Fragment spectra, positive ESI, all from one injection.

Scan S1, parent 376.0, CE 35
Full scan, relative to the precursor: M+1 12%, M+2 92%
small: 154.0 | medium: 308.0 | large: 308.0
Likely Prochloraz, CCCN(CCOc1c(Cl)cc(Cl)cc1Cl)C(=O)n1ccnc1 or a close isomer (C15H16Cl3N3O2, [M+H]+). (p = 0.80). RT = 2991 s.
Chance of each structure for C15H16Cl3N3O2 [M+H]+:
- Prochloraz, CCCN(CCOc1c(Cl)cc(Cl)cc1Cl)C(=O)n1ccnc1 0.49
- something else 0.51

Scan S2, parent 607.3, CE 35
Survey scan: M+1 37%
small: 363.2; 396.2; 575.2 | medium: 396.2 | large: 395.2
Ion C33H39N2O9+, likely [M+H]+ of C33H38N2O9; structure open. (p = 0.89). RT = 3042 s.
Chance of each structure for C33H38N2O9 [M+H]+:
- COC(=O)C1C2CC3c4[nH]c5cc(OC)ccc5c4CCN3CC2=CC(OC(=O)c2cc(OC)c(OC)c(OC)c2)C1OC 0.22
- COC(=O)C1=C2Nc3cc(OC)c(OC)cc3C23CCN2CC=CC(C(C)OC(=O)c4cc(OC)c(OC)c(OC)c4)(C1)C23 (in silico) 0.06
- something else 0.72

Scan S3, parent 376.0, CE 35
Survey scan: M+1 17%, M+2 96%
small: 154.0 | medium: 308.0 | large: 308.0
Likely Prochloraz, CCCN(CCOc1c(Cl)cc(Cl)cc1Cl)C(=O)n1ccnc1 or a close isomer (C15H16Cl3N3O2, [M+H]+). (p = 0.80). RT = 2998 s.
Chance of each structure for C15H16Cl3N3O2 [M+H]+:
- Prochloraz, CCCN(CCOc1c(Cl)cc(Cl)cc1Cl)C(=O)n1ccnc1 0.49
- something else 0.51

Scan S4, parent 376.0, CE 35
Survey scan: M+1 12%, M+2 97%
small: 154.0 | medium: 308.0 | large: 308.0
Likely Prochloraz, CCCN(CCOc1c(Cl)cc(Cl)cc1Cl)C(=O)n1ccnc1 or a close isomer (C15H16Cl3N3O2, [M+H]+). (p = 0.77). RT = 2995 s.
Chance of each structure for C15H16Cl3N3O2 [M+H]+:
- Prochloraz, CCCN(CCOc1c(Cl)cc(Cl)cc1Cl)C(=O)n1ccnc1 0.47
- something else 0.53

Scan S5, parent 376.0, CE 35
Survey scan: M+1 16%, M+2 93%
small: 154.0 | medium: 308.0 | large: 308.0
Likely Prochloraz, CCCN(CCOc1c(Cl)cc(Cl)cc1Cl)C(=O)n1ccnc1 or a close isomer (C15H16Cl3N3O2, [M+H]+). (p = 0.80). RT = 2980 s.
Chance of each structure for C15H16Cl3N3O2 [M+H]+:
- Prochloraz, CCCN(CCOc1c(Cl)cc(Cl)cc1Cl)C(=O)n1ccnc1 0.49
- something else 0.51

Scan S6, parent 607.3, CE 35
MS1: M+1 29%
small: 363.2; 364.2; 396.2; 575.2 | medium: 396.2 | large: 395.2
Ion C33H39N2O9+, likely [M+H]+ of C33H38N2O9; structure open. (p = 0.89). RT = 3045 s.
Chance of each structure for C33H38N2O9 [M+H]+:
- COC(=O)C1C2CC3c4[nH]c5cc(OC)ccc5c4CCN3CC2=CC(OC(=O)c2cc(OC)c(OC)c(OC)c2)C1OC 0.22
- COC(=O)C1=C2Nc3cc(OC)c(OC)cc3C23CCN2CC=CC(C(C)OC(=O)c4cc(OC)c(OC)c(OC)c4)(C1)C23 (in silico) 0.06
- something else 0.72

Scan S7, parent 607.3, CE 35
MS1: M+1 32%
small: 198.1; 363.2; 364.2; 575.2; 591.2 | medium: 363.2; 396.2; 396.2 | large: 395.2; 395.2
Ion C33H39N2O9+, likely [M+H]+ of C33H38N2O9; structure open. A better scan would help confirm this. (p = 0.83). RT = 3039 s.
Chance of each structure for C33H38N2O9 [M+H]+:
- COC(=O)C1C2CC3c4[nH]c5cc(OC)ccc5c4CCN3CC2=CC(OC(=O)c2cc(OC)c(OC)c(OC)c2)C1OC 0.18
- COC(=O)C1=C2Nc3cc(OC)c(OC)cc3C23CCN2CC=CC(C(C)OC(=O)c4cc(OC)c(OC)c(OC)c4)(C1)C23 (in silico) 0.05
- something else 0.77

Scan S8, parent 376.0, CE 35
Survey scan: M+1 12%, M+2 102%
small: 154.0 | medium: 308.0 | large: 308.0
Likely Prochloraz, CCCN(CCOc1c(Cl)cc(Cl)cc1Cl)C(=O)n1ccnc1 or a close isomer (C15H16Cl3N3O2, [M+H]+). (p = 0.79). RT = 2984 s.
Chance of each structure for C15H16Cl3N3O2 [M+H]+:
- Prochloraz, CCCN(CCOc1c(Cl)cc(Cl)cc1Cl)C(=O)n1ccnc1 0.48
- something else 0.52

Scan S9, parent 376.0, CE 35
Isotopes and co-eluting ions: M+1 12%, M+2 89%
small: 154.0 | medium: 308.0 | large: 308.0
Likely Prochloraz, CCCN(CCOc1c(Cl)cc(Cl)cc1Cl)C(=O)n1ccnc1 or a close isomer (C15H16Cl3N3O2, [M+H]+). (p = 0.80). RT = 2987 s.
Chance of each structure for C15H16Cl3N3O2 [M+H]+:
- Prochloraz, CCCN(CCOc1c(Cl)cc(Cl)cc1Cl)C(=O)n1ccnc1 0.49
- something else 0.51

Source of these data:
Study organism: Lotus japonicus
Instrument: LTQ-FT (Thermo Fisher Scientific)
Sample metadata: organism: Lotus japonicus; tissue: flower; ecotype: MG-20
Dataset: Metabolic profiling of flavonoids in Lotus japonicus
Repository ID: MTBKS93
